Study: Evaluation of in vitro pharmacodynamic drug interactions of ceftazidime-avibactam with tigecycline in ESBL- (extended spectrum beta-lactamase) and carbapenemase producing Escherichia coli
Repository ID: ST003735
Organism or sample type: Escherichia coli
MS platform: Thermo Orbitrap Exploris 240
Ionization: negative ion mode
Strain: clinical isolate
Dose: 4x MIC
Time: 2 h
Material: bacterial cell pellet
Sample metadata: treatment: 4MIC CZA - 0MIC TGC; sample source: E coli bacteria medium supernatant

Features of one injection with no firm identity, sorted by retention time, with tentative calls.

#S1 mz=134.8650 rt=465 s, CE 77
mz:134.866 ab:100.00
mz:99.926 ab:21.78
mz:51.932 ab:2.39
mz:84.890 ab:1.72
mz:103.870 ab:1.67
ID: Likely inorganic or metal-containing ion. The spectrum may be mixed.

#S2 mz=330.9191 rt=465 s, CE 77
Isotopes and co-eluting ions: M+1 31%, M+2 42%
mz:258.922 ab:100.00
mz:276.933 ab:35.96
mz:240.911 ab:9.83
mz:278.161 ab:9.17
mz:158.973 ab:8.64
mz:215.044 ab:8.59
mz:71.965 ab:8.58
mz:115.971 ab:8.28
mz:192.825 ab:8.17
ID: Likely inorganic or metal-containing ion.

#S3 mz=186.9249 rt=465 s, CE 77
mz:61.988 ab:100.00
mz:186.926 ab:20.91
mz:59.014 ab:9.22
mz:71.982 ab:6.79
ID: Likely inorganic or metal-containing ion. A better scan would help confirm this.

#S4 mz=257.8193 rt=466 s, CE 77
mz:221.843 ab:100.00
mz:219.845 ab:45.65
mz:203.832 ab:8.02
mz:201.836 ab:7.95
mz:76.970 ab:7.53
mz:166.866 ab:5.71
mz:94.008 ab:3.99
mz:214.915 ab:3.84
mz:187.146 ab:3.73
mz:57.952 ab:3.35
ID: Likely inorganic or metal-containing ion.

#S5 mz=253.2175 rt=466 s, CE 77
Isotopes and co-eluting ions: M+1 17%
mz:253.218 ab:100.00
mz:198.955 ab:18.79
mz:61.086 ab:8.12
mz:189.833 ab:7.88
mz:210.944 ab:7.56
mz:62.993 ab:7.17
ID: The ion is C16H29O2-.

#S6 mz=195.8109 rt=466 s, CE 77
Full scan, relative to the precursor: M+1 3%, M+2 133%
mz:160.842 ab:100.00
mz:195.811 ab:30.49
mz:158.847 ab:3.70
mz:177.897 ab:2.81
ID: Likely inorganic or metal-containing ion. A better scan would help confirm this.

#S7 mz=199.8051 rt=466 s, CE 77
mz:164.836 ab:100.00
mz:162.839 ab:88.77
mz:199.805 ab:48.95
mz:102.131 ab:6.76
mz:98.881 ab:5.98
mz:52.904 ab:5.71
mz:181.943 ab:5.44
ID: Likely inorganic or metal-containing ion.

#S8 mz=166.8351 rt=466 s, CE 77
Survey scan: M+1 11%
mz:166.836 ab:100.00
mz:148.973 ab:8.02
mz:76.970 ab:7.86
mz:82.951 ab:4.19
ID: Likely inorganic or metal-containing ion.
